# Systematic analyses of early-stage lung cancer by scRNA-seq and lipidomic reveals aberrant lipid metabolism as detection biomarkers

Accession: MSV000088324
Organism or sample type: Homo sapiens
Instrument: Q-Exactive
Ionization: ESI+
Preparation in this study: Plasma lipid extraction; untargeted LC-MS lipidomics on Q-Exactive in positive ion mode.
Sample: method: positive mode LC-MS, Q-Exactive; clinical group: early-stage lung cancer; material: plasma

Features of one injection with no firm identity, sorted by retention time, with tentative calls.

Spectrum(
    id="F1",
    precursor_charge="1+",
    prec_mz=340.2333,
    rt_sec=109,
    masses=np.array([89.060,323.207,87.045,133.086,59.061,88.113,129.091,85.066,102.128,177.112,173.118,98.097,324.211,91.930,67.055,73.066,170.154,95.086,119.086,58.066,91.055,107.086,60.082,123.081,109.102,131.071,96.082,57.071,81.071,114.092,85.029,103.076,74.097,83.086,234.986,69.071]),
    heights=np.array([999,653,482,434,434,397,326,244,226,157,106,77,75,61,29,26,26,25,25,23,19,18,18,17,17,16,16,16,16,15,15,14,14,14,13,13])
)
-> Mass differences fit NH3 to 323.207. By mass alone: 102.128 C6H16N+, 98.097 C6H12N+, 89.060 C4H9O2+, 88.113 C5H14N+, 87.045 C4H7O2+, 59.061 C2H7N2+. Often a marker: 89.060 (polyethylene glycol unit); isomers are possible.

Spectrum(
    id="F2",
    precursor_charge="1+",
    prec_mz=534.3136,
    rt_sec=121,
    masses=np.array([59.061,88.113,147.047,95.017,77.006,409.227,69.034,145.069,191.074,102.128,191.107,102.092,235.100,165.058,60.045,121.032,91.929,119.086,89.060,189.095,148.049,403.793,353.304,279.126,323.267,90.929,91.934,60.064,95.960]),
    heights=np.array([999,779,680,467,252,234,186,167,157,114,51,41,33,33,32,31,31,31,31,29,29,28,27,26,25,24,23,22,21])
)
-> By mass alone: 102.128 C6H16N+, 88.113 C5H14N+, 59.061 C2H7N2+.

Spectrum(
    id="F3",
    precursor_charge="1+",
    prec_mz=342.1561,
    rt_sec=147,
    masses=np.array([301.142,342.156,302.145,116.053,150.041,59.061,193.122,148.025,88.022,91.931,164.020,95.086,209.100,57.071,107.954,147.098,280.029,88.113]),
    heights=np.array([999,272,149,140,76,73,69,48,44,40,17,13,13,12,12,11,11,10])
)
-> By mass alone: 59.061 C2H7N2+. Formula candidates: C17H20N5O3+ (52% of fragment height).

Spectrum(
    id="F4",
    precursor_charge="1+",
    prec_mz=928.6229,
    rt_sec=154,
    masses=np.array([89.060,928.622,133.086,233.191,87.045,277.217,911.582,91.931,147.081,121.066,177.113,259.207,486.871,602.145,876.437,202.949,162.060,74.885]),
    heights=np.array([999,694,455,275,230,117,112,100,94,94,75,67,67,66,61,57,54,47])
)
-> C46H90NO17+; most likely C46H86O17 as [M+NH4]+. No structure assigned. Confidence 0.74.
Peaks: 87.045 C4H7O2+ | 89.060 C4H9O2+ | 121.066 C8H9O+ | 133.086 C6H13O3+ | 147.081 C10H11O+ | 177.113 C8H17O4+ | 233.191 C16H25O+ | 259.207 C18H27O+ | 277.217 C18H29O2+ | 928.622 C46H90NO17+ precursor
Possible structures for C46H86O17 [M+NH4]+ (probability): CC(C)(C)CC(C)(C)c1ccc(OCCOCCOCCOCCOCCOCCOCCOCCOCCOCCOCCOCCOCCOCCOCCOCCO)cc1 (32%) | CCCCCCCCc1ccc(OCCOCCOCCOCCOCCOCCOCCOCCOCCOCCOCCOCCOCCOCCOCCOCCO)cc1 (14%) | none of these (54%)

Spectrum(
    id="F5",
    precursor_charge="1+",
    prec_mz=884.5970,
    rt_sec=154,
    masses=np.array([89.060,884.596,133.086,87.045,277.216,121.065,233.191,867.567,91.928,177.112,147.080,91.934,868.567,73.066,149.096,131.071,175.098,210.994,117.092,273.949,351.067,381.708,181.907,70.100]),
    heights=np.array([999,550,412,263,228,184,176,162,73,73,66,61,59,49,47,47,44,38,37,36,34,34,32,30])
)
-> [M+NH4]+ of C44H82O16; best candidate, uncertain: CC(C)(C)CC(C)(C)c1ccc(OCCOCCOCCOCCOCCOCCOCCOCCOCCOCCOCCOCCOCCOCCOCCO)cc1. Confidence 0.54.
Peaks: 73.066 C4H9O+ | 87.045 C4H7O2+ | 89.060 C4H9O2+ | 121.065 C8H9O+ | 131.071 C6H11O3+ | 133.086 C6H13O3+ | 147.080 C10H11O+ | 149.096 C10H13O+ | 175.098 C8H15O4+ | 177.112 C8H17O4+ | 233.191 C16H25O+ | 277.216 C18H29O2+ | 867.567 C44H83O16+ | 868.567 C43H82NO16+ | 884.596 C44H86NO16+ precursor
Possible structures for C44H82O16 [M+NH4]+ (probability): CC(C)(C)CC(C)(C)c1ccc(OCCOCCOCCOCCOCCOCCOCCOCCOCCOCCOCCOCCOCCOCCOCCO)cc1 (54%) | none of these (46%)

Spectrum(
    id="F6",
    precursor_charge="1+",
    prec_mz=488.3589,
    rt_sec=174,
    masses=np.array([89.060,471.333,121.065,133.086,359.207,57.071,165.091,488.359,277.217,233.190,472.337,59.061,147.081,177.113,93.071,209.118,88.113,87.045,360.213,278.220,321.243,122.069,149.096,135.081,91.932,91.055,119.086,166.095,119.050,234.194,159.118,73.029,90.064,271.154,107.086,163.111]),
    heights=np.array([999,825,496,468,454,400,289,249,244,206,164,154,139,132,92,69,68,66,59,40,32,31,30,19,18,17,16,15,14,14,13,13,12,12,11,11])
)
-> Likely CC(C)(C)CC(C)(C)c1ccc(OCCOCCOCCOCCOCCOCCO)cc1 (C26H46O7, [M+NH4]+). Class: Benzene and substituted derivatives. Confidence 0.78.
Peaks: 57.071 C4H9+ from *C(C)(C)C | 87.045 C4H7O2+ | 93.071 C7H9+ | 121.065 C8H9O+ | 147.081 C10H11O+ | 165.091 C10H13O2+ | 209.118 C12H17O3+ | 233.190 C16H25O+ from *CCOc1ccc(C(C)(C)CC(C)(C)C)cc1 | 359.207 C18H31O7+ from *c1ccc(OCCOCCOCCOCCOCCOCCO)cc1 | 471.333 C26H47O7+ | 488.359 C26H50NO7+ precursor
Possible structures for C26H46O7 [M+NH4]+ (probability): CC(C)(C)CC(C)(C)c1ccc(OCCOCCOCCOCCOCCOCCO)cc1 (78%) | none of these (22%)

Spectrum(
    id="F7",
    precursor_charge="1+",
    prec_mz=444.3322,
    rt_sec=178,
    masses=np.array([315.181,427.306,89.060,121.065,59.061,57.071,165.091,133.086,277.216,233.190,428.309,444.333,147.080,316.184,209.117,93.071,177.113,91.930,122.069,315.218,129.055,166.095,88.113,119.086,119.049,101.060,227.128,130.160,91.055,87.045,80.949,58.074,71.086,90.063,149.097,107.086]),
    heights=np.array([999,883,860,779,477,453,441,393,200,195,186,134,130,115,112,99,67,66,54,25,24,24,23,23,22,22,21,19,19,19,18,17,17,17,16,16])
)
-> Likely CC(C)(C)CC(C)(C)c1ccc(OCCOCCOCCOCCOCCO)cc1 (C24H42O6, [M+NH4]+). Class: Benzene and substituted derivatives. Confidence 0.76.
Peaks: 57.071 C4H9+ from *C(C)(C)C | 93.071 C7H9+ | 121.065 C8H9O+ | 147.080 C10H11O+ | 165.091 C10H13O2+ | 209.117 C12H17O3+ | 233.190 C16H25O+ from *CCOc1ccc(C(C)(C)CC(C)(C)C)cc1 | 315.181 C16H27O6+ from *c1ccc(OCCOCCOCCOCCOCCO)cc1 | 427.306 C24H43O6+ | 444.333 C24H46NO6+ precursor
Possible structures for C24H42O6 [M+NH4]+ (probability): CC(C)(C)CC(C)(C)c1ccc(OCCOCCOCCOCCOCCO)cc1 (76%) | none of these (24%)

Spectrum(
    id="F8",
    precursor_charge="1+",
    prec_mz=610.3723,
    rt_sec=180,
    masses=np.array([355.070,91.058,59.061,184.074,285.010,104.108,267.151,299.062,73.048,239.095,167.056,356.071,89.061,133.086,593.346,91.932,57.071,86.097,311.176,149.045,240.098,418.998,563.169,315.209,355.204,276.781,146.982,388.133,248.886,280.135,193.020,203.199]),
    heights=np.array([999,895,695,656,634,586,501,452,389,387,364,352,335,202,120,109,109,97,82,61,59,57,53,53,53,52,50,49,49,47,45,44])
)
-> Mass differences fit NH3 to 593.346. By mass alone: 104.108 C5H14NO+, 89.061 C4H9O2+, 86.097 C5H12N+, 59.061 C2H7N2+, 57.071 C4H9+. Often a marker: 104.108 (choline), 89.061 (polyethylene glycol unit); isomers are possible.

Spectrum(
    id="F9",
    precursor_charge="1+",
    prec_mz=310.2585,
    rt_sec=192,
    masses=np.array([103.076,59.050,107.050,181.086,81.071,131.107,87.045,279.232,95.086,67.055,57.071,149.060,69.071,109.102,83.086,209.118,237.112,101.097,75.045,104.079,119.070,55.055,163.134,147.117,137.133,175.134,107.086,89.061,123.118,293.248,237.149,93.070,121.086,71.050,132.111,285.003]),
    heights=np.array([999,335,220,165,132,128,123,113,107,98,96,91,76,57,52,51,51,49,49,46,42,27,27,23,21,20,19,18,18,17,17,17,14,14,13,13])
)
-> Ion formula probably C15H36NO5+. Confidence 0.70.
Peaks: 57.071 C4H9+ | 59.050 C3H7O+ | 67.055 C5H7+ | 69.071 C5H9+ | 75.045 C3H7O2+ | 81.071 C6H9+ | 83.086 C6H11+ | 87.045 C4H7O2+ | 95.086 C7H11+ | 101.097 C6H13O+ | 103.076 C5H11O2+ | 107.050 C7H7O+ | 109.102 C8H13+ | 119.070 C5H11O3+ | 131.107 C7H15O2+

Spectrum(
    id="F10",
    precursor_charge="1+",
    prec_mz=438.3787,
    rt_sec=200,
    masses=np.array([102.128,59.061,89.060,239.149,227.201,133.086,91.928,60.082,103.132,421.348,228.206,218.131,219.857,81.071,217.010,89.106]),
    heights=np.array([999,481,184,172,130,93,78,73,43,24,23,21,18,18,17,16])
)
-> Ion formula probably C23H52NO6+. Class: Organooxygen compounds. Confidence 0.76.
Peaks: 227.201 C14H27O2+ | 239.149 C10H23O6+

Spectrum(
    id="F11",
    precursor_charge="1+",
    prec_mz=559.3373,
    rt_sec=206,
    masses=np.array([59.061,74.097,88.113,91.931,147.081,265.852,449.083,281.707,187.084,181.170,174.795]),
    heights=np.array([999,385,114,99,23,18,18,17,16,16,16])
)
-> By mass alone: 88.113 C5H14N+, 74.097 C4H12N+, 59.061 C2H7N2+. Formula candidates: C31H47N2O7+ (74% of fragment height).

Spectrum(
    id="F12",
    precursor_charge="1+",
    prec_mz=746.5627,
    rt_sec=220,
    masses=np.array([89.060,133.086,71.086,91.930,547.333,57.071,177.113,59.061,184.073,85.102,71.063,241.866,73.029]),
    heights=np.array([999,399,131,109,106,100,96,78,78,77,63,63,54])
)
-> C37H80NO13+; most likely C37H76O13 as [M+NH4]+. No structure assigned. Class: Organooxygen compounds. Confidence 0.84.
Peaks: 57.071 C4H9+ | 71.086 C5H11+ | 73.029 C3H5O2+ | 85.102 C6H13+ | 89.060 C4H9O2+ | 133.086 C6H13O3+ | 177.113 C8H17O4+ | 547.333 C24H51O13+
Possible structures for C37H76O13 [M+NH4]+ (probability): CCCCCCCCCCCCCOCCOCCOCCOCCOCCOCCOCCOCCOCCOCCOCCOCCO (46%) | CC(C)CCCCCCCCCCOCCOCCOCCOCCOCCOCCOCCOCCOCCOCCOCCOCCO (4%) | none of these (50%)

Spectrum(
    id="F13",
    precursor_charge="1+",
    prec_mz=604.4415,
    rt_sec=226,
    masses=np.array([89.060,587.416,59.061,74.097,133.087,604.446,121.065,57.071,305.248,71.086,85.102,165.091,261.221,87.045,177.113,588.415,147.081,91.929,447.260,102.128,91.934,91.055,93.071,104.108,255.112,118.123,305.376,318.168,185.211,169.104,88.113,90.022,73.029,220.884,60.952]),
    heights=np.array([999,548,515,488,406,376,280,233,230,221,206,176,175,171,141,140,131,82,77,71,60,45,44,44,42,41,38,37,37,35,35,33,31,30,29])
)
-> Ion formula probably C32H62NO9+. Confidence 0.79.
Peaks: 57.071 C4H9+ | 71.086 C5H11+ | 85.102 C6H13+ | 87.045 C4H7O2+ | 91.055 C7H7+ | 93.071 C7H9+ | 121.065 C8H9O+ | 147.081 C10H11O+ | 165.091 C10H13O2+ | 261.221 C18H29O+ | 305.248 C20H33O2+ | 447.260 C22H39O9+ | 587.416 C32H59O9+ | 588.415 C31H58NO9+ | 604.446 C32H62NO9+ precursor

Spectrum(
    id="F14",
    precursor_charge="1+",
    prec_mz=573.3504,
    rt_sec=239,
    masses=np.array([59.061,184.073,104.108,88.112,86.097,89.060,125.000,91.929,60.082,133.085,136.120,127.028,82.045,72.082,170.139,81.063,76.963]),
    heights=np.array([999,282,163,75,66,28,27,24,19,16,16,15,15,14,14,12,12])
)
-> By mass alone: 104.108 C5H14NO+, 88.112 C5H14N+, 86.097 C5H12N+, 59.061 C2H7N2+. Often a marker: 104.108 (choline); isomers are possible.

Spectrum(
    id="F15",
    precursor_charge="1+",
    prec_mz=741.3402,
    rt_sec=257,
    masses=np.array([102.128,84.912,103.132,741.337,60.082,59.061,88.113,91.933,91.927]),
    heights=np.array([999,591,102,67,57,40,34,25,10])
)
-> By mass alone: 102.128 C6H16N+, 60.082 C3H10N+.

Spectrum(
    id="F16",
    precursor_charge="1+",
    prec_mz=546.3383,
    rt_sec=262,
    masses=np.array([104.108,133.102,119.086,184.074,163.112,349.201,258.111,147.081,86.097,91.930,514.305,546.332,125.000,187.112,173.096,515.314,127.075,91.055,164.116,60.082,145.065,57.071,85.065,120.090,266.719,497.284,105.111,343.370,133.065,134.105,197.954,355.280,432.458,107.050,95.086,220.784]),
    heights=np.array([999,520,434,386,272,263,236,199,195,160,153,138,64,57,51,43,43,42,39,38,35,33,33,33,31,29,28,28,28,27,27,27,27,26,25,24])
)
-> By mass alone: 133.102 C10H13+, 119.086 C9H11+, 104.108 C5H14NO+, 86.097 C5H12N+. Often a marker: 104.108 (choline); isomers are possible.
